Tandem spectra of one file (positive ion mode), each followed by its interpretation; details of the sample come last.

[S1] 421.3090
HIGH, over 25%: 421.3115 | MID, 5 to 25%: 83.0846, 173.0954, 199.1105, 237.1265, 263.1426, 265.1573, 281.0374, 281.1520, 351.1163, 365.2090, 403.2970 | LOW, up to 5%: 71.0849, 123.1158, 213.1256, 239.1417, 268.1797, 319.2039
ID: Precursor loses H2O to 403.2970. Small ions: 123.1158 C9H15+, 83.0846 C6H11+, 71.0849 C5H11+. Formula: undetermined. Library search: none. It comes off at 10.8 min.

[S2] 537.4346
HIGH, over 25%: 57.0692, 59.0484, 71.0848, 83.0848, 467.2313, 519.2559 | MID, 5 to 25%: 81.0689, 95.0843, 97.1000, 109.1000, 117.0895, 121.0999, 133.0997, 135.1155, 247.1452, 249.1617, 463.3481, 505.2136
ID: C29H61O8+; most likely C29H60O8 as [M+H]+. No structure assigned. Likely class: Organooxygen compounds. A better scan would help confirm this. It comes off at 10.8 min.
Chance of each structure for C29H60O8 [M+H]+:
  10% CCCCCCCCOCC(C)OCC(C)OCC(C)OCC(C)OCC(C)OCC(C)OCC(C)O (in silico)
  90% something else
Peaks:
  57.0692 C4H9+
  59.0484 C3H7O+
  71.0848 C5H11+
  81.0689 C6H9+
  83.0848 C6H11+
  95.0843 C7H11+
  97.1000 C7H13+
  109.1000 C8H13+
  117.0895 C6H13O2+
  121.0999 C9H13+
  133.0997 C10H13+
  135.1155 C10H15+

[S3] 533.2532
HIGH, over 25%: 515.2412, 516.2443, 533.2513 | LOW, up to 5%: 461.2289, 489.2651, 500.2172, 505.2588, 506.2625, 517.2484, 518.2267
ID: Ion formula probably C33H33N4O3+. It comes off at 10.8 min.
Peaks:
  515.2412 C33H31N4O2+ (loss of H2O)
  533.2513 C33H33N4O3+ precursor

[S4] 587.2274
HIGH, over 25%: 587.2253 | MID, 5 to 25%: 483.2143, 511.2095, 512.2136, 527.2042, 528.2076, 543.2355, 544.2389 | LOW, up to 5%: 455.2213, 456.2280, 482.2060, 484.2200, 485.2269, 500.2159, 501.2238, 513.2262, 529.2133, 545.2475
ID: Ion formula probably C35H31N4O5+. A better scan would help confirm this. It comes off at 10.8 min.
Chance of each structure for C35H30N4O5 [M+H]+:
  27% C=CC1=C(C)c2cc3[nH]c(c(C=CC(=O)O)c3C)c3c4nc(cc5[nH]c(cc1n2)c(C)c5C=C)C(C)=C4C(=O)C3C(=O)OC
  73% something else
Peaks:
  501.2238 C32H29N4O2+ (loss of C3H2O3)
  511.2095 C33H27N4O2+ (loss of C2H4O3)
  527.2042 C33H27N4O3+ (loss of C2H4O2)
  543.2355 C34H31N4O3+ (loss of CO2)
  587.2253 C35H31N4O5+ precursor

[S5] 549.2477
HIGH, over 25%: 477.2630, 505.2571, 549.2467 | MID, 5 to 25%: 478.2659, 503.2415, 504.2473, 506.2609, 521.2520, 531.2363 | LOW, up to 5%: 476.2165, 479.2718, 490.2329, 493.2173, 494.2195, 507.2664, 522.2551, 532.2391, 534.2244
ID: Tentatively C=Cc1c(C)c2cc3nc4c5c6nc(cc7[nH]c(cc1[nH]2)c(C)c7CC)C(C)=C6C(=O)OC5(O)C(=O)CCC4C3C or a related isomer (C33H32N4O4, [M+H]+). Likely class: Tetrapyrroles and derivatives. It comes off at 10.8 min.
Chance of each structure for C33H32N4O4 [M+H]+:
  35% C=Cc1c(C)c2cc3nc4c5c6nc(cc7[nH]c(cc1[nH]2)c(C)c7CC)C(C)=C6C(=O)OC5(O)C(=O)CCC4C3C
  4% C=CC1=C(C)c2cc3[nH]c(c4c5[nH]c(cc6nc(cc1n2)C(C)=C6CC)c(C)c5C(=O)OC4=O)C(CCC=O)C3C (in silico)
  61% something else
Peaks:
  477.2630 C31H33N4O+ (loss of C2O3)
  503.2415 C32H31N4O2+ (loss of CH2O2)
  504.2473 C32H32N4O2+•
  505.2571 C32H33N4O2+ (loss of CO2)
  521.2520 C32H33N4O3+ (loss of CO)
  531.2363 C33H31N4O3+ (loss of H2O)
  549.2467 C33H33N4O4+ precursor

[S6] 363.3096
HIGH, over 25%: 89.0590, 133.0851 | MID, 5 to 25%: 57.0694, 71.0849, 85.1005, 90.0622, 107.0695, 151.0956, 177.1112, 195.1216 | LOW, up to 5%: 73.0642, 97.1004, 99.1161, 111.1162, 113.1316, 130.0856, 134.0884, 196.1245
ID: Tentatively 3,6,9,12-Tetraoxatetracosan-1-ol, CCCCCCCCCCCCOCCOCCOCCOCCO or a related isomer (C20H42O5, [M+H]+). Likely class: Organooxygen compounds. It comes off at 10.9 min.
Chance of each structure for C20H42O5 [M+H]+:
  66% 3,6,9,12-Tetraoxatetracosan-1-ol, CCCCCCCCCCCCOCCOCCOCCOCCO
  34% something else
Peaks:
  57.0694 C4H9+
  71.0849 C5H11+
  85.1005 C6H13+
  107.0695 C4H11O3+
  151.0956 C6H15O4+
  195.1216 C8H19O5+ (loss of C12H24)

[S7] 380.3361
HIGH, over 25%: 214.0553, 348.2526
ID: Ion formula probably C20H46NO5+. A better scan would help confirm this. It comes off at 10.9 min.

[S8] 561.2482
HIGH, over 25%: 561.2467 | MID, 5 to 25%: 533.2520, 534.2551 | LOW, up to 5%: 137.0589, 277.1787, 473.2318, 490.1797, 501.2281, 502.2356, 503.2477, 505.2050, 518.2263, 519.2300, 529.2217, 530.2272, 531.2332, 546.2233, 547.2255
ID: Ion formula probably C34H33N4O4+. Likely class: Tetrapyrroles and derivatives. It comes off at 10.9 min.
Peaks:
  137.0589 C8H9O2+
  518.2263 C32H30N4O3+•
  530.2272 C33H30N4O3+•
  533.2520 C33H33N4O3+ (loss of CO)
  561.2467 C34H33N4O4+ precursor

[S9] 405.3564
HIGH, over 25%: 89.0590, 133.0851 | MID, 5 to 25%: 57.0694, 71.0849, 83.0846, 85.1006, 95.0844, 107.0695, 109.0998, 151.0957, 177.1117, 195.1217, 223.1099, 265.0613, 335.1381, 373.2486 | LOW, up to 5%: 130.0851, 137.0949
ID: Tentatively 2-[2-[2-(2-pentadecoxyethoxy)ethoxy]ethoxy]ethanol, CCCCCCCCCCCCCCCOCCOCCOCCOCCO or a related isomer (C23H48O5, [M+H]+). Likely class: Organooxygen compounds. It comes off at 11.0 min.
Chance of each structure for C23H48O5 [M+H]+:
  66% 2-[2-[2-(2-pentadecoxyethoxy)ethoxy]ethoxy]ethanol, CCCCCCCCCCCCCCCOCCOCCOCCOCCO
  34% something else
Peaks:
  57.0694 C4H9+
  71.0849 C5H11+
  83.0846 C6H11+
  85.1006 C6H13+
  95.0844 C7H11+
  107.0695 C4H11O3+
  109.0998 C8H13+
  137.0949 C9H13O+
  151.0957 C6H15O4+
  195.1217 C8H19O5+

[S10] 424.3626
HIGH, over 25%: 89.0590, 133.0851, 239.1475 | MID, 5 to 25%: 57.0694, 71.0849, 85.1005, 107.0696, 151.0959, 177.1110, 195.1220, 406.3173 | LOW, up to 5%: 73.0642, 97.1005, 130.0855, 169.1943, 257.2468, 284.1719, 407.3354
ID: Tentatively Laureth-5, CCCCCCCCCCCCOCCOCCOCCOCCOCCO or a related isomer (C22H46O6, [M+NH4]+). Likely class: Organooxygen compounds. It comes off at 11.0 min.
Chance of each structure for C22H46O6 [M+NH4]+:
  68% Laureth-5, CCCCCCCCCCCCOCCOCCOCCOCCOCCO
  7% CCCCCC(C)CCCCCOCCOCCOCCOCCOCCO
  6% CCCCCCCCC(C)CCOCCOCCOCCOCCOCCO
  3% CCCCCCC(C)CCCCOCCOCCOCCOCCOCCO
  16% something else
Peaks:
  57.0694 C4H9+
  71.0849 C5H11+
  73.0642 C4H9O+
  85.1005 C6H13+
  97.1005 C7H13+
  107.0696 C4H11O3+
  151.0959 C6H15O4+
  195.1220 C8H19O5+
  239.1475 C10H23O6+ (loss of C12H27N)

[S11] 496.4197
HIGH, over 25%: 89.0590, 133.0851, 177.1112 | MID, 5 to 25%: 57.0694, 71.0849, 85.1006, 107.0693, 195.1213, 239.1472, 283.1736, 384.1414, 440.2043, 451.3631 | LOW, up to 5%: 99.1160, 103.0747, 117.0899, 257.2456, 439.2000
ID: C26H58NO7+; most likely C26H54O7 as [M+NH4]+. No structure assigned. It comes off at 11.0 min.
Chance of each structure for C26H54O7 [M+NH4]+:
  30% 3,6,9,12,15,18-Hexaoxadotriacontan-1-ol, CCCCCCCCCCCCCCOCCOCCOCCOCCOCCOCCO
  7% CCCCCCCCCCCCC(C)OCCOCCOCCOCCOCCOCCO (in silico)
  63% something else
Peaks:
  57.0694 C4H9+
  71.0849 C5H11+
  85.1006 C6H13+
  103.0747 C5H11O2+
  107.0693 C4H11O3+
  195.1213 C8H19O5+
  239.1472 C10H23O6+
  257.2456 C16H33O2+
  283.1736 C12H27O7+

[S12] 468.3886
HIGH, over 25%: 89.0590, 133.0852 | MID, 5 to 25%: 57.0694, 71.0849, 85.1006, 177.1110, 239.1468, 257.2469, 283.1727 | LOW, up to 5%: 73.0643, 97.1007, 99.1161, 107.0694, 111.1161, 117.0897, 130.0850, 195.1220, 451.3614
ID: Tentatively Hexaethylene glycol monododecyl ether, CCCCCCCCCCCCOCCOCCOCCOCCOCCOCCO or a related isomer (C24H50O7, [M+NH4]+). Likely class: Organooxygen compounds. It comes off at 11.1 min.
Chance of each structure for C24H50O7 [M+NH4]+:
  56% Hexaethylene glycol monododecyl ether, CCCCCCCCCCCCOCCOCCOCCOCCOCCOCCO
  44% something else
Peaks:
  57.0694 C4H9+
  71.0849 C5H11+
  85.1006 C6H13+
  97.1007 C7H13+
  195.1220 C8H19O5+
  239.1468 C10H23O6+
  283.1727 C12H27O7+ (loss of C12H27N)

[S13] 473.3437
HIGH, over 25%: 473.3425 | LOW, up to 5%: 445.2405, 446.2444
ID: Ion formula C24H50NaO7+; adduct and structure open. This ion alone may not settle the call. It comes off at 11.1 min.

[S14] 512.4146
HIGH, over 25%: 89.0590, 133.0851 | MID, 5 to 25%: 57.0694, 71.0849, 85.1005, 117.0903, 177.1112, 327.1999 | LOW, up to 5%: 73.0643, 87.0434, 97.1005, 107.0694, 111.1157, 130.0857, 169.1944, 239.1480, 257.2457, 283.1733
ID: Tentatively Dodecylheptaglycol, CCCCCCCCCCCCOCCOCCOCCOCCOCCOCCOCCO or a related isomer (C26H54O8, [M+NH4]+). Likely class: Organooxygen compounds. It comes off at 11.1 min.
Chance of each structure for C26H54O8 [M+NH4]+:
  69% Dodecylheptaglycol, CCCCCCCCCCCCOCCOCCOCCOCCOCCOCCOCCO
  31% something else
Peaks:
  57.0694 C4H9+
  71.0849 C5H11+
  73.0643 C4H9O+
  85.1005 C6H13+
  89.0590 C4H9O2+
  97.1005 C7H13+
  107.0694 C4H11O3+
  117.0903 C6H13O2+
  133.0851 C6H13O3+
  177.1112 C8H17O4+
  257.2457 C16H33O2+
  327.1999 C14H31O8+ (loss of C12H27N)

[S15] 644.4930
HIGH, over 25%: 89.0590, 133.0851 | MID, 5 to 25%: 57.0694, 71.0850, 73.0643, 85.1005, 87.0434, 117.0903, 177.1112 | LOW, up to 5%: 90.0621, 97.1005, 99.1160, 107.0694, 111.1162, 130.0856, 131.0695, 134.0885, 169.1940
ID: Tentatively CCCCCCCCCCCCOCCOCCOCCOCCOCCOCCOCCOCCOCCOCCO or a related isomer (C32H66O11, [M+NH4]+). Likely class: Organooxygen compounds. It comes off at 11.2 min.
Chance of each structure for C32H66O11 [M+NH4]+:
  53% CCCCCCCCCCCCOCCOCCOCCOCCOCCOCCOCCOCCOCCOCCO
  47% something else
Peaks:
  57.0694 C4H9+
  71.0850 C5H11+
  73.0643 C4H9O+
  85.1005 C6H13+
  87.0434 C4H7O2+
  89.0590 C4H9O2+
  117.0903 C6H13O2+
  133.0851 C6H13O3+
  177.1112 C8H17O4+

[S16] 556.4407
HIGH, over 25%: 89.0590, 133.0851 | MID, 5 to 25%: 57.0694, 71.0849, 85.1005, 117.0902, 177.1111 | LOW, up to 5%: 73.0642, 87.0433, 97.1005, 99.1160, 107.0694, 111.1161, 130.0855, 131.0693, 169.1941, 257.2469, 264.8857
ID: Tentatively Octaethylene glycol monododecyl ether, CCCCCCCCCCCCOCCOCCOCCOCCOCCOCCOCCOCCO or a related isomer (C28H58O9, [M+NH4]+). Likely class: Organooxygen compounds. It comes off at 11.2 min.
Chance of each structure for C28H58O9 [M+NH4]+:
  57% Octaethylene glycol monododecyl ether, CCCCCCCCCCCCOCCOCCOCCOCCOCCOCCOCCOCCO
  43% something else
Peaks:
  57.0694 C4H9+
  71.0849 C5H11+
  73.0642 C4H9O+
  85.1005 C6H13+
  87.0433 C4H7O2+
  89.0590 C4H9O2+
  97.1005 C7H13+
  107.0694 C4H11O3+
  117.0902 C6H13O2+
  133.0851 C6H13O3+
  177.1111 C8H17O4+

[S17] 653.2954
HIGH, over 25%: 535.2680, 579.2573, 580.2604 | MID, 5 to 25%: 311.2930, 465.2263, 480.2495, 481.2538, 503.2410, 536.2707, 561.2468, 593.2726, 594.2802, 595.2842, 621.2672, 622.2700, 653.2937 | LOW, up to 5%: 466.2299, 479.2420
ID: C37H41N4O7+; most likely C37H40N4O7 as [M+H]+. No structure assigned. It comes off at 11.2 min.
Chance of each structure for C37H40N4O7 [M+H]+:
  13% C=Cc1c2[nH]c(c1C)C=C1N=C(C(=C(O)C(=O)OC)C3=NC(=CC4=NC(=C2)C(C)=C4CC)C(C)=C3C(=O)OC)C(CCC(=O)OC)C1C
  87% something else
Peaks:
  465.2263 C29H29N4O2+ (loss of C8H12O5)
  480.2495 C32H34NO3+ (loss of C5H7N3O4)
  561.2468 C34H33N4O4+ (loss of C3H8O3)
  579.2573 C34H35N4O5+ (loss of C3H6O2)
  593.2726 C35H37N4O5+ (loss of C2H4O2)
  621.2672 C36H37N4O6+ (loss of CH4O)
  653.2937 C37H41N4O7+ precursor

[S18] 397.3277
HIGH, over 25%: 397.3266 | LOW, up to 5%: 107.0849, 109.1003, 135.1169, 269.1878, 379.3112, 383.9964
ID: Ion formula C22H46NaO4+; adduct and structure open. This ion alone may not settle the call. It comes off at 11.2 min.

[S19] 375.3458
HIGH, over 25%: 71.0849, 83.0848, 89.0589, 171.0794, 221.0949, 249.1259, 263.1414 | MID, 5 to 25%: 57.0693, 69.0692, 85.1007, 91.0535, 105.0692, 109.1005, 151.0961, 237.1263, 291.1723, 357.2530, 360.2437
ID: Ion formula probably C22H47O4+. It comes off at 11.2 min.

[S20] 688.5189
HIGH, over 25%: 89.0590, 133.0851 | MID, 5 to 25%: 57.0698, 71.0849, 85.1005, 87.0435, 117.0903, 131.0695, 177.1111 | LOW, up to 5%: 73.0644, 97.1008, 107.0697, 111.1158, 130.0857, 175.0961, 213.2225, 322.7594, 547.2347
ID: Tentatively CCCCCCCCCCCCOCCOCCOCCOCCOCCOCCOCCOCCOCCOCCOCCO or a related isomer (C34H70O12, [M+NH4]+). Likely class: Organooxygen compounds. It comes off at 11.2 min.
Chance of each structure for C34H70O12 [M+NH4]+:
  56% CCCCCCCCCCCCOCCOCCOCCOCCOCCOCCOCCOCCOCCOCCOCCO
  44% something else
Peaks:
  57.0698 C4H9+
  71.0849 C5H11+
  85.1005 C6H13+
  87.0435 C4H7O2+
  89.0590 C4H9O2+
  117.0903 C6H13O2+
  131.0695 C6H11O3+
  133.0851 C6H13O3+
  177.1111 C8H17O4+

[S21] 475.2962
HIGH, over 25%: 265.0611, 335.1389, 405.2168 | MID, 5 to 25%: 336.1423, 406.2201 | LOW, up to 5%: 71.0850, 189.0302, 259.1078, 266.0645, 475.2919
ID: Ion formula probably C28H44O4P+. Likely class: Organic phosphoric acids and derivatives. It comes off at 11.3 min.
Peaks:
  71.0850 C5H11+
  265.0611 C13H14O4P+
  335.1389 C18H24O4P+ (loss of C10H20)
  405.2168 C23H34O4P+ (loss of C5H10)
  475.2919 C28H44O4P+ precursor

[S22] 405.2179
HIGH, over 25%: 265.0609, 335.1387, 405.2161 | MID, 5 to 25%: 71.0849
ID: C23H34O4P+; most likely C23H33O4P as [M+H]+. No structure assigned. Likely class: Organic phosphoric acids and derivatives. It comes off at 11.3 min.
Chance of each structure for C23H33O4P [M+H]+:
  17% CCC(C)(C)c1ccc(OP(=O)(OC)Oc2ccc(C(C)(C)CC)cc2)cc1 (in silico)
  83% something else
Peaks:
  71.0849 C5H11+
  265.0609 C13H14O4P+ (loss of C10H20)
  335.1387 C18H24O4P+ (loss of C5H10)
  405.2161 C23H34O4P+ precursor

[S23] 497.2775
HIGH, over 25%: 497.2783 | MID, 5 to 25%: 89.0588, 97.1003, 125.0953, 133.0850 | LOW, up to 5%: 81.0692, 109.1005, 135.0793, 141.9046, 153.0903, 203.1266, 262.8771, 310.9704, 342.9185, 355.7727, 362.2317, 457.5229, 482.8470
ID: Ion formula probably C28H43NaO4P+. This ion alone may not settle the call. It comes off at 11.3 min.

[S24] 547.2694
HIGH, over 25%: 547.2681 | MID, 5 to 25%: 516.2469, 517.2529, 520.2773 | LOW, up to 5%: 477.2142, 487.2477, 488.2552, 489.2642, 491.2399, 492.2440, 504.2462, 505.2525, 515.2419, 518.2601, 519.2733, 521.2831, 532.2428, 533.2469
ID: Precursor loses CO to 519.2733, CH4O to 515.2419, C2H4O2 to 487.2477. Formula: undetermined. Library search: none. It comes off at 11.3 min.

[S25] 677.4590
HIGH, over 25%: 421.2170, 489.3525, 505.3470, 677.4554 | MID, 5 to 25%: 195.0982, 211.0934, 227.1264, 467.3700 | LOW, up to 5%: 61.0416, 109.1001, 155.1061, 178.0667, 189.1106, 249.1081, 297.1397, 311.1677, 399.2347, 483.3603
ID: Ion formula probably C37H66NaO9+. It comes off at 11.4 min.
Peaks:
  109.1001 C8H13+
  155.1061 C9H15O2+
  189.1106 C9H17O4+
  195.0982 C9H16NaO3+
  211.0934 C9H16NaO4+
  227.1264 C12H19O4+
  249.1081 C12H18NaO4+
  399.2347 C21H35O7+
  421.2170 C21H34NaO7+
  467.3700 C28H51O5+
  489.3525 C28H50NaO5+ (loss of C9H16O4)
  505.3470 C28H50NaO6+ (loss of C9H16O3)
  677.4554 C37H66NaO9+ precursor

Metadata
Source given for the study: environmental samples
Mass spectrometer: LTQ Orbitrap Elite
Study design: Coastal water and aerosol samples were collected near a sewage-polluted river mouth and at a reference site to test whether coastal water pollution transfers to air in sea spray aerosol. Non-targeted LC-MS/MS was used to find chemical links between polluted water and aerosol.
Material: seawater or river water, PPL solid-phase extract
Data set: IB2020 Ocean-Air transport Non-targted MS/MS pos/neg mode (Full Dataset)
